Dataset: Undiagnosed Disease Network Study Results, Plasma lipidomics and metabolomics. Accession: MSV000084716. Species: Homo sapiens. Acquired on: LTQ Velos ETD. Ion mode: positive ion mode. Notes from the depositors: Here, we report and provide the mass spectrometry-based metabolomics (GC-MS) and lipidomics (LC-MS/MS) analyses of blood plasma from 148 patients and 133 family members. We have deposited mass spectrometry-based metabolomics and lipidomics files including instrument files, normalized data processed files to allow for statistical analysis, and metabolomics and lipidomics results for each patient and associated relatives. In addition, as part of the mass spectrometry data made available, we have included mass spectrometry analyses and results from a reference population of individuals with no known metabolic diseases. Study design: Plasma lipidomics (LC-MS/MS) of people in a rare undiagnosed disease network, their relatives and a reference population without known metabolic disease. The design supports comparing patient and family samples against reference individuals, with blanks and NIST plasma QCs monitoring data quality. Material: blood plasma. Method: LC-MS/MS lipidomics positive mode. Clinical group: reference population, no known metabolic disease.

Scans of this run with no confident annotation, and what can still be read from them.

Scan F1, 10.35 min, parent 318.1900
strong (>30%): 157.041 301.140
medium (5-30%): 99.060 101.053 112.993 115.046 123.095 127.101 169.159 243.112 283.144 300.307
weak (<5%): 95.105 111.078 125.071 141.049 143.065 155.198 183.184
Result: Composition C15H28NO6+; not identified further. This scan alone may not settle the call. Much of the strong signal is not assigned to this ion.

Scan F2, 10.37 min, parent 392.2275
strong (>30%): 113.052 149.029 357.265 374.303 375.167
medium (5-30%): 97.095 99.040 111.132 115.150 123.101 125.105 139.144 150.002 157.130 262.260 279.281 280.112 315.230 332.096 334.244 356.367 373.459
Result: Best ion formula, uncertain: C18H34NO8+. This scan alone may not settle the call.

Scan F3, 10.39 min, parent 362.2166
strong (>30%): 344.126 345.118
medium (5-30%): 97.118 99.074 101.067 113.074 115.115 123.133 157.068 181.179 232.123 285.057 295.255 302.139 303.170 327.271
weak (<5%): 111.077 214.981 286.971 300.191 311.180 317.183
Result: Composition C17H32NO7+; not identified further. This scan alone may not settle the call.

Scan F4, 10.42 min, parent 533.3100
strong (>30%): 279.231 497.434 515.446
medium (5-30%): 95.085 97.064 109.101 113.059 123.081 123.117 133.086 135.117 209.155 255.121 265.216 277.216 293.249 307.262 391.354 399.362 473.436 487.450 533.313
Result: Fragments with one fitting formula: 135.117 C10H15+, 133.086 C6H13O3+, 123.117 C9H15+, 123.081 C8H11O+, 113.059 C6H9O2+, 109.101 C8H13+, 97.064 C6H9O+, 95.085 C7H11+. Often a marker: 133.086 (polyethylene glycol unit); isomers are possible.

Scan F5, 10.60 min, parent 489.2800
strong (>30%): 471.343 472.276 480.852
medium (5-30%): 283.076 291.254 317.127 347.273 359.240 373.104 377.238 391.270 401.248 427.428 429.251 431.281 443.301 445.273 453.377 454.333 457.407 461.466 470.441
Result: Best ion formula, uncertain: C26H42NaO7+. This scan alone may not settle the call.

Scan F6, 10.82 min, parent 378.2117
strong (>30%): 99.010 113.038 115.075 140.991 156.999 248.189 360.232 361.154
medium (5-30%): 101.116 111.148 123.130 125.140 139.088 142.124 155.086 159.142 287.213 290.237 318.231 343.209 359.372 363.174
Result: Fragments with one fitting formula: 113.038 C9H5+.

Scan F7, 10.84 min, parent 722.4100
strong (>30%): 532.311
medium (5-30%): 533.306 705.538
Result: C42H57N3NaO6+; most likely C42H57N3O6 as [M+Na]+. No structure assigned. This scan alone may not settle the call.
Peaks: 533.306 = C37H41O3+
Possible structures for C42H57N3O6 [M+Na]+ (probability): Antioxidant TH-1790, Cc1cc(C(C)(C)C)c(O)c(C)c1Cn1c(=O)n(Cc2c(C)cc(C(C)(C)C)c(O)c2C)c(=O)n(Cc2c(C)cc(C(C)(C)C)c(O)c2C)c1=O: 0.30; CCc1cc(Cn2c(=O)n(Cc3cc(CC)c(O)c(C(C)(C)C)c3)c(=O)n(Cc3cc(CC)c(O)c(C(C)(C)C)c3)c2=O)cc(C(C)(C)C)c1O: 0.03; CC(C)c1cc(Cn2c(=O)n(Cc3cc(C(C)C)c(O)c(C(C)C)c3)c(=O)n(Cc3cc(C(C)C)c(O)c(C(C)C)c3)c2=O)cc(C(C)C)c1O: 0.03; none of these: 0.64

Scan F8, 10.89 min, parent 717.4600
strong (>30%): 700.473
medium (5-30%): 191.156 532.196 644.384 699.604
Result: Best ion formula, uncertain: C42H61N4O6+. This scan alone may not settle the call. Much of the strong signal is not assigned to this ion.
